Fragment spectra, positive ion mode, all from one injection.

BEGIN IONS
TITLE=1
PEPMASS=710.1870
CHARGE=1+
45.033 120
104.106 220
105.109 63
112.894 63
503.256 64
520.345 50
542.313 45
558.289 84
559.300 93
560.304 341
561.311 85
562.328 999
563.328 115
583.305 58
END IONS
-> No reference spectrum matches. No formula scored well. Low-mass fragments fit 104.106 C5H14NO+, 45.033 C2H5O+. Possible markers: 104.106 (choline). RT = 728 s

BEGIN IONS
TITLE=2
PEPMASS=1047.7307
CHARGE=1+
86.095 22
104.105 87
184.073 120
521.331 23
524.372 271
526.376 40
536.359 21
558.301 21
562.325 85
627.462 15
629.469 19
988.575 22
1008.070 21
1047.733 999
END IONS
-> Composition C52H109N2O14P2+; not identified further. This ion alone may not settle the call. RT = 730 s

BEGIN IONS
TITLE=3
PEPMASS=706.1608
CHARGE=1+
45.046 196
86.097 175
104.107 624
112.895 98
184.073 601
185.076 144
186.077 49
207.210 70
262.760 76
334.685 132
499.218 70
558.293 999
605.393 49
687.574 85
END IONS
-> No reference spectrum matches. No formula scored well. Low-mass fragments fit 104.107 C5H14NO+, 86.097 C5H12N+. Possible markers: 104.107 (choline). RT = 731 s

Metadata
Sample origin: Homo sapiens
MS platform: 6545 Q-TOF LC/MS
Dose: 10 uL injection
Dataset: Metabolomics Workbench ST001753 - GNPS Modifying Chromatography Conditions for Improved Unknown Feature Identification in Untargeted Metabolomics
